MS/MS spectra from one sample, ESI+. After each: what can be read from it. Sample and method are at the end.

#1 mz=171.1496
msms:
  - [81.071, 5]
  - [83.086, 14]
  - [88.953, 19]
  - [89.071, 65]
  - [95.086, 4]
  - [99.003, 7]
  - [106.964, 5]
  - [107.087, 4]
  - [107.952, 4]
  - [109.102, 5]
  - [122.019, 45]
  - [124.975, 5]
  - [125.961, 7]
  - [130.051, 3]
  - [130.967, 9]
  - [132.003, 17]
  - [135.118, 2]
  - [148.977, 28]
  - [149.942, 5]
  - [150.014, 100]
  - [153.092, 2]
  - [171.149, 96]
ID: Best ion formula, uncertain: C9H19N2O+. This spectrum alone may not be enough to confirm it. Some main peaks are unassigned, so the spectrum may be mixed. Eluted at 251 s.

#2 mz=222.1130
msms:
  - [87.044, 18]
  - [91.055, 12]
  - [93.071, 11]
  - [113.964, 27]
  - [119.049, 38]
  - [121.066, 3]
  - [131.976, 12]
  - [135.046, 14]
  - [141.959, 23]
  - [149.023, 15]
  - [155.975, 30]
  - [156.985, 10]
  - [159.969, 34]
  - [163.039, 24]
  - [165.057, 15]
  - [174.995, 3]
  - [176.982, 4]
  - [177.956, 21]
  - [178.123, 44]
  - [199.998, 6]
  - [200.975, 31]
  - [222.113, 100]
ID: Best ion formula, uncertain: C12H16NO3+. Eluted at 251 s.

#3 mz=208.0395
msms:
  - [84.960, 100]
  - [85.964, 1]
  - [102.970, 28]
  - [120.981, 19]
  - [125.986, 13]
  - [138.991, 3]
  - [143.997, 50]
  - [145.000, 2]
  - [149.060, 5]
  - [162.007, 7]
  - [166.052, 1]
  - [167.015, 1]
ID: Probably not a sample metabolite as such: calcium adduct ion, CaC7H10N3O2+. Estimated probability 0.80. Eluted at 251 s.

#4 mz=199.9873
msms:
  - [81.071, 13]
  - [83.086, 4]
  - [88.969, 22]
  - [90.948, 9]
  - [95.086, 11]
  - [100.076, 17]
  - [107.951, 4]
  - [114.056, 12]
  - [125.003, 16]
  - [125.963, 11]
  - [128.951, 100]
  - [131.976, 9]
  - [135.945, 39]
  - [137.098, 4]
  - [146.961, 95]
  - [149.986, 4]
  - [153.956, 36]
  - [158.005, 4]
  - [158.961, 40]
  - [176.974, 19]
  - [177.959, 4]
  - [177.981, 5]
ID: Likely inorganic or metal-containing ion. Estimated probability 0.80. Eluted at 253 s.

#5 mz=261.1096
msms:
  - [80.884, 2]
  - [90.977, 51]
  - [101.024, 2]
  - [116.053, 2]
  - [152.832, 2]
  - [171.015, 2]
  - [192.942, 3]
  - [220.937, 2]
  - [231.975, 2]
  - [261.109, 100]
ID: Likely inorganic or metal-containing ion. Estimated probability 0.80. Eluted at 254 s.

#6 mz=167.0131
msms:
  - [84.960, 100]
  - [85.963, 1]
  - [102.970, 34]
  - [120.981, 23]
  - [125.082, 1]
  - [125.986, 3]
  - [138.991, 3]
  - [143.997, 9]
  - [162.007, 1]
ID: Likely inorganic or metal-containing ion. Estimated probability 0.80. Eluted at 254 s.

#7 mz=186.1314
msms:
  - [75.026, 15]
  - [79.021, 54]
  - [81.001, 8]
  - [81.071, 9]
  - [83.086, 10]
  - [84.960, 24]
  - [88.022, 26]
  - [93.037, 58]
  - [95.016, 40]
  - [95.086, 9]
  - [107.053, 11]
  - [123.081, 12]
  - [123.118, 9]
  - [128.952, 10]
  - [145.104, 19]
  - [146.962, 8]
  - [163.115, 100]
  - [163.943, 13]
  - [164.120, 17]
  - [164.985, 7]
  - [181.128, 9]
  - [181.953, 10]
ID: By mass alone: 123.118 C9H15+, 95.086 C7H11+, 83.086 C6H11+, 81.071 C6H9+. Eluted at 255 s.

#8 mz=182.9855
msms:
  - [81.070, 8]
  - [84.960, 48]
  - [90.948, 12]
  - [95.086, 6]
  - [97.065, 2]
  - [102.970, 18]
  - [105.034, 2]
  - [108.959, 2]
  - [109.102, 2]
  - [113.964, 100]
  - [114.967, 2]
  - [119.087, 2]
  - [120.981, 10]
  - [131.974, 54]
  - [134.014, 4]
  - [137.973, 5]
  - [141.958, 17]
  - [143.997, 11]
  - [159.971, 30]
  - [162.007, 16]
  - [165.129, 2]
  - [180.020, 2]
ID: Likely inorganic or metal-containing ion. Estimated probability 0.80. Eluted at 255 s.

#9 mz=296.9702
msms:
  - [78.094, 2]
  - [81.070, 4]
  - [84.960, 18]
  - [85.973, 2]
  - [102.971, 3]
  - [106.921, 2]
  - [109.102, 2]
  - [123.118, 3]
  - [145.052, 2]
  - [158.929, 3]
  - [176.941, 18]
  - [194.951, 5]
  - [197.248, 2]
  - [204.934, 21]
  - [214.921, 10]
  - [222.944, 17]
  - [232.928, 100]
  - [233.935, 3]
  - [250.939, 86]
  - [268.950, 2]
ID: Likely inorganic or metal-containing ion. Estimated probability 0.80. Eluted at 256 s.

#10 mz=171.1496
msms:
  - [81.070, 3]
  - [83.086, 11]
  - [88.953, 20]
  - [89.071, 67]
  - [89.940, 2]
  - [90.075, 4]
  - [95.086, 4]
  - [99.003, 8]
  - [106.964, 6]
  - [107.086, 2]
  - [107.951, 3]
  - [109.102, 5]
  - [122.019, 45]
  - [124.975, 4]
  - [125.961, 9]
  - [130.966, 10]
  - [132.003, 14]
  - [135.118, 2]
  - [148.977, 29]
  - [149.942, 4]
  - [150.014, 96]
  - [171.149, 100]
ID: Best ion formula, uncertain: C9H19N2O+. This spectrum alone may not be enough to confirm it. Some main peaks are unassigned, so the spectrum may be mixed. Eluted at 256 s.

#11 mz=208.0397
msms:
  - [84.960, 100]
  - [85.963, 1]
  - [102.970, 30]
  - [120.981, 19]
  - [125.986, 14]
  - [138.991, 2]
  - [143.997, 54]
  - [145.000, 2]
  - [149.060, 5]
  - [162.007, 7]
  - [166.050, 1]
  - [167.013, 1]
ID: Probably not a sample metabolite as such: calcium adduct ion, CaC7H10N3O2+. Estimated probability 0.80. Eluted at 257 s.

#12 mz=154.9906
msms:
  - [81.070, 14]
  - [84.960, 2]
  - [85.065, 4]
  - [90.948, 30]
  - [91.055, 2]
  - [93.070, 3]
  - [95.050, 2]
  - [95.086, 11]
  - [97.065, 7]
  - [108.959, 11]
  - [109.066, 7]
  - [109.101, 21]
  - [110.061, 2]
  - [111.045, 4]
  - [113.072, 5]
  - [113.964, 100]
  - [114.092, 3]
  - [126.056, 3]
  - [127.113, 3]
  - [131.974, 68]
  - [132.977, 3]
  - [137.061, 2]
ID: Probably not a sample metabolite as such: iron adduct ion, FeC4H7N2O+. Estimated probability 0.92. Eluted at 257 s.

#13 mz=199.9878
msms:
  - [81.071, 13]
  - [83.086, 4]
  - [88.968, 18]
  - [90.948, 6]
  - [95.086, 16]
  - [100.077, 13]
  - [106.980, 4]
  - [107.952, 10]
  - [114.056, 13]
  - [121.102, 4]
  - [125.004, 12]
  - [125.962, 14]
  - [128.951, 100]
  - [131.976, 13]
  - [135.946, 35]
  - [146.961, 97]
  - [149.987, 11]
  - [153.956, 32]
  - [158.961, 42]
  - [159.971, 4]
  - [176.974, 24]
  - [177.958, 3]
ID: Likely inorganic or metal-containing ion. Estimated probability 0.80. Eluted at 258 s.

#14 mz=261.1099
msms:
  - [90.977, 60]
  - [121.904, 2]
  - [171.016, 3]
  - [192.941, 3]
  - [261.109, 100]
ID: The ion is C13H18NaO4+. Another ion of the same compound would help confirm this. Eluted at 259 s.

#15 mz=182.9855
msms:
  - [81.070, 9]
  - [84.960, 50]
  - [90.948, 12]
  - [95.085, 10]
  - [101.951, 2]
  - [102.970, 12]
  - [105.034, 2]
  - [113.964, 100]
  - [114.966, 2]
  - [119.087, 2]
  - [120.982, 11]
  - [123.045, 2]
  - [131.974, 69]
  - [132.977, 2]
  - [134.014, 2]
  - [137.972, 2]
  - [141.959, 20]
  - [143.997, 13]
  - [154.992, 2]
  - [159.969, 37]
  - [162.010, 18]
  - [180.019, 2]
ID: Likely inorganic or metal-containing ion. Estimated probability 0.80. Eluted at 260 s.

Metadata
Acquired on: Q Exactive
Run type: blank
Title: hair follicles propimycin detection
Repository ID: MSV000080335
